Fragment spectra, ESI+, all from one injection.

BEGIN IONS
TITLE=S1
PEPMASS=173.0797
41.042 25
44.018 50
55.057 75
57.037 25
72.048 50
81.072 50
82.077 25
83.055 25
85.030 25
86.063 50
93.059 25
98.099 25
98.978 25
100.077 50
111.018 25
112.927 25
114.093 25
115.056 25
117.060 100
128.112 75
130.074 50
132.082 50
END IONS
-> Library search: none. No formula scored well. Elutes at 4.0 min.

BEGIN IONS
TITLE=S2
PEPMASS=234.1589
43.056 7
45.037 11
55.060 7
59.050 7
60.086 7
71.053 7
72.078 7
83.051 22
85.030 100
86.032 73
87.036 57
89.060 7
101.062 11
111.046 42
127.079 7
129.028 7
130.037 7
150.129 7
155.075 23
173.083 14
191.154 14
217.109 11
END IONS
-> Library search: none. No formula scored well. Neutral losses: HNCO to 191.154. By mass alone: 150.129 C10H16N+, 83.051 C5H7O+, 59.050 C3H7O+. Elutes at 4.0 min.

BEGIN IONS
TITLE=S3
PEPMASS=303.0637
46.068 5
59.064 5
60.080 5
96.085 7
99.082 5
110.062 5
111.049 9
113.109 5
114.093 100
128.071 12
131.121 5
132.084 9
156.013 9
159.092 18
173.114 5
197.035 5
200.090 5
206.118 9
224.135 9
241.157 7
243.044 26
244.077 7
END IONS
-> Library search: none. Tentative formulas, best first: C11H15N2O6S+, score 0.23. Neutral losses: C2H4O2 to 243.044. Elutes at 4.0 min.

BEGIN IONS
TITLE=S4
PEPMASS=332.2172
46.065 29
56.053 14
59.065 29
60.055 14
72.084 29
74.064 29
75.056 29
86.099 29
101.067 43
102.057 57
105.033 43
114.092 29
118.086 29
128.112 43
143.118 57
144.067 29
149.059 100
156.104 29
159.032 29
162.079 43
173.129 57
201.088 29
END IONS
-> Ion formula probably C15H30N3O5+. The call may need more than this one scan. (p = 0.77). Elutes at 4.0 min.
Structure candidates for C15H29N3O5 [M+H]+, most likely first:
- 5% Thr-Leu-Val, CC(C)CC(NC(=O)C(N)C(C)O)C(=O)NC(C(=O)O)C(C)C
- 5% Thr-Ile-Val, CCC(C)C(NC(=O)C(N)C(C)O)C(=O)NC(C(=O)O)C(C)C
- 90% other
Assigned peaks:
- 201.088 C8H13N2O4+
- 173.129 C8H17N2O2+
- 162.079 C6H12NO4+
- 156.104 C8H14NO2+
- 144.067 C6H10NO3+
- 143.118 C7H15N2O+
- 118.086 C5H12NO2+
- 114.092 C6H12NO+
- 102.057 C4H8NO2+
- 86.099 C5H12N+
- 75.056 C2H7N2O+
- 46.065 C2H8N+

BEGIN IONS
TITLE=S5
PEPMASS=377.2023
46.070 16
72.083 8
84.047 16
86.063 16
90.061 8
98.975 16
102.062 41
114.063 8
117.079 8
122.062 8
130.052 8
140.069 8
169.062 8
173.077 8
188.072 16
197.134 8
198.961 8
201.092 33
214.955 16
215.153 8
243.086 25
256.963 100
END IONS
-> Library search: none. No formula scored well. By mass alone: 72.083 C4H10N+. Elutes at 4.0 min.

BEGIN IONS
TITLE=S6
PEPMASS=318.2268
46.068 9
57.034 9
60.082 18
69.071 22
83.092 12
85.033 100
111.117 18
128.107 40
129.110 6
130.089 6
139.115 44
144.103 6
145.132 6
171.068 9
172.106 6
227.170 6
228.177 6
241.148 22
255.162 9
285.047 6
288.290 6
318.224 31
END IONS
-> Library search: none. No formula scored well. By mass alone: 130.089 C6H12NO2+, 111.117 C8H15+, 69.071 C5H9+, 60.082 C3H10N+, 57.034 C3H5O+. Elutes at 4.0 min.

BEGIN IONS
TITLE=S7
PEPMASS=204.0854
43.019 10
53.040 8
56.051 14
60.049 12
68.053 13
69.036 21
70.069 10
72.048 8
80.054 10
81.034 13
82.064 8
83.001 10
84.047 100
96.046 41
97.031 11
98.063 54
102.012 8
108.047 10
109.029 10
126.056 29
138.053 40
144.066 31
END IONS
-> The ion is C8H14NO5+. Another ion of the same compound would help confirm this. Much of the strong signal is not assigned to this ion. Elutes at 4.0 min.

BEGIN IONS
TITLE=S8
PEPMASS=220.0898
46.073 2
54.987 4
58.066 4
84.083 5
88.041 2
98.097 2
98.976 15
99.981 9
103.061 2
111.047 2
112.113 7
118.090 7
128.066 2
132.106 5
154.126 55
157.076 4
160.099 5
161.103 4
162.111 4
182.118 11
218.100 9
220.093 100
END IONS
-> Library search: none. No formula scored well. Elutes at 4.0 min.

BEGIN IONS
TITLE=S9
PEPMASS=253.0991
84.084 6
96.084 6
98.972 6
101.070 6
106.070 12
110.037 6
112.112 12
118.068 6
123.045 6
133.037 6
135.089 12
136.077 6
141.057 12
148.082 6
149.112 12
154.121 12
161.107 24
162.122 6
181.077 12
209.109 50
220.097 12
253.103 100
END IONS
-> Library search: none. No formula scored well. By mass alone: 112.112 C7H14N+, 101.070 C4H9N2O+. Elutes at 4.0 min.

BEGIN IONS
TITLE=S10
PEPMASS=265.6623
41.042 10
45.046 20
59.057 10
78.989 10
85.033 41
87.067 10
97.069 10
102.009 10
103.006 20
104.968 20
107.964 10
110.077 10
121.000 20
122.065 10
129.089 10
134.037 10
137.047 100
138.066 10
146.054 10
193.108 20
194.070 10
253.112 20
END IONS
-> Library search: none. No formula scored well. Elutes at 4.0 min.

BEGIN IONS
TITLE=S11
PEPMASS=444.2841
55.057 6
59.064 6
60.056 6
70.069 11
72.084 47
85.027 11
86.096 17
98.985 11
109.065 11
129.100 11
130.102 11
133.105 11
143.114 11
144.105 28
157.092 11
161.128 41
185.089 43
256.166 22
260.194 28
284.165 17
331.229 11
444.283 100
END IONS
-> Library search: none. No formula scored well. By mass alone: 144.105 C7H14NO2+, 86.096 C5H12N+. Elutes at 4.0 min.

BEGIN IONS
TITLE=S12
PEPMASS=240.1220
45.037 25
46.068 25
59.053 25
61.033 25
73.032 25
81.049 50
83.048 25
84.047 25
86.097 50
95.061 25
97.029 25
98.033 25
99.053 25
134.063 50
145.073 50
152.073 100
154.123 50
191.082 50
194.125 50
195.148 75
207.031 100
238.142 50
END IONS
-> Ion formula probably C12H18NO4+. The call may need more than this one scan. Much of the strong signal is not assigned to this ion. Elutes at 4.0 min.

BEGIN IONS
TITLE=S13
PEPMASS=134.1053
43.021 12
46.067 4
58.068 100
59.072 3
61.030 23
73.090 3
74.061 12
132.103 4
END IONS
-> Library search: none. No formula scored well. By mass alone: 74.061 C3H8NO+, 61.030 C2H5O2+. Elutes at 4.1 min.

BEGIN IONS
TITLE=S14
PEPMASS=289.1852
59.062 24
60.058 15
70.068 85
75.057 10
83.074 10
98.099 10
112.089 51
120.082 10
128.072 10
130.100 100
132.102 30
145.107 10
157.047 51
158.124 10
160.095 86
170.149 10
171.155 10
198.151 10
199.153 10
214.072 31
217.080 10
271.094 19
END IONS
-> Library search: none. No formula scored well. By mass alone: 75.057 C2H7N2O+, 59.062 C2H7N2+. Elutes at 4.1 min.

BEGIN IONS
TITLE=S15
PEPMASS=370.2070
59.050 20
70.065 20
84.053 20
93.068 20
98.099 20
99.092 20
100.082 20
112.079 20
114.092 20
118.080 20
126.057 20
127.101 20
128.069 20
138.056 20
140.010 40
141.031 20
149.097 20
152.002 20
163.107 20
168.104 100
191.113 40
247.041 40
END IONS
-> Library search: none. No formula scored well. By mass alone: 126.057 C6H8NO2+, 99.092 C5H11N2+, 98.099 C6H12N+, 70.065 C4H8N+, 59.050 C3H7O+. Elutes at 4.1 min.

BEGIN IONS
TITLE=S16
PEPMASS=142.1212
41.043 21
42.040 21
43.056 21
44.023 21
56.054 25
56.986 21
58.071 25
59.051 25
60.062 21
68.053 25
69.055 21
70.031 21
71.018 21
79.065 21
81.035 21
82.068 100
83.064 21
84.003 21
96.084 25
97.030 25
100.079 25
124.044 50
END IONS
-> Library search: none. No formula scored well. Elutes at 4.1 min.

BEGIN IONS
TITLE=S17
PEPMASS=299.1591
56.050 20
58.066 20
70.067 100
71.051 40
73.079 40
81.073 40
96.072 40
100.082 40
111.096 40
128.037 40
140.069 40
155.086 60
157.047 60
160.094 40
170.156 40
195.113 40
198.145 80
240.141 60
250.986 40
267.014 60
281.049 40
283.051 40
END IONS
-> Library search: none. No formula scored well. By mass alone: 71.051 C4H7O+, 70.067 C4H8N+, 58.066 C3H8N+, 56.050 C3H6N+. Elutes at 4.1 min.

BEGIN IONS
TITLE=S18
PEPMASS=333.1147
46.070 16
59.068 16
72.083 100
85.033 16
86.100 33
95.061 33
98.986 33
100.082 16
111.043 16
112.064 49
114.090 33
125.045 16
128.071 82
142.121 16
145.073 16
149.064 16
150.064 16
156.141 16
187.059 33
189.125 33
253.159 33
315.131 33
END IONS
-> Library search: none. No formula scored well. Neutral losses: C6H10O4 to 187.059. By mass alone: 156.141 C9H18NO+, 72.083 C4H10N+. Elutes at 4.1 min.

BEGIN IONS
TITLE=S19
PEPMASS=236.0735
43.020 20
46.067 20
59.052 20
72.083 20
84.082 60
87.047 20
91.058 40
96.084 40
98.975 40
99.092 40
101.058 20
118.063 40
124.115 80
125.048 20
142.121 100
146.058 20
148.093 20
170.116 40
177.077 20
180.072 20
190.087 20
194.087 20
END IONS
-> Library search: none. No formula scored well. By mass alone: 84.082 C5H10N+, 72.083 C4H10N+, 46.067 C2H8N+. Elutes at 4.1 min.

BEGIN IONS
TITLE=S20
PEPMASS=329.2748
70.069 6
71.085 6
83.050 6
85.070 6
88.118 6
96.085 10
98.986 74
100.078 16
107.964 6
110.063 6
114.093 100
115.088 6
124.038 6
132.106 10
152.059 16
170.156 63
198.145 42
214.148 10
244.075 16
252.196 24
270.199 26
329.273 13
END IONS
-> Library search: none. No formula scored well. By mass alone: 115.088 C5H11N2O+, 114.093 C6H12NO+, 100.078 C5H10NO+, 71.085 C5H11+. Elutes at 4.1 min.

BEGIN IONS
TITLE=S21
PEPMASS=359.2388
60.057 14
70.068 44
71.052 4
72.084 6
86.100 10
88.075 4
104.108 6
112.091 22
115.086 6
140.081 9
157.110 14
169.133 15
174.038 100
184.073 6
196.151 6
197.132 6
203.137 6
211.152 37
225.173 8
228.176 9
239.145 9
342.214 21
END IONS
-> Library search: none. No formula scored well. Neutral losses: NH3 to 342.214. By mass alone: 115.086 C5H11N2O+, 104.108 C5H14NO+. Elutes at 4.1 min.

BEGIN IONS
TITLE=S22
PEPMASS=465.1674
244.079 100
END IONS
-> Ion formula probably C16H30N2NaO12+. (p = 0.81). Elutes at 4.1 min.
Assigned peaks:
- 244.079 C8H15NNaO6+

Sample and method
Organism or sample type: Haliotis discus hannai
Acquired on: ABI Sciex 5600 TripleTOF
Method: positive ion mode, HILIC
Treatment: 31 °C acute heat for 3 hours
Material: hepatopancreas
Acclimation: 30 °C for 62 days
Sample metadata: heat exposure: group H exposure to 31°C for 3hours; chromatography: HILIC; Acquity UPLC BEH Amide (100 x 2.1mm, 1.7µm)
Data set: Metabolomics Adaptation of Juvenile Pacific Abalone Haliotis discus hannai to Heat Stress
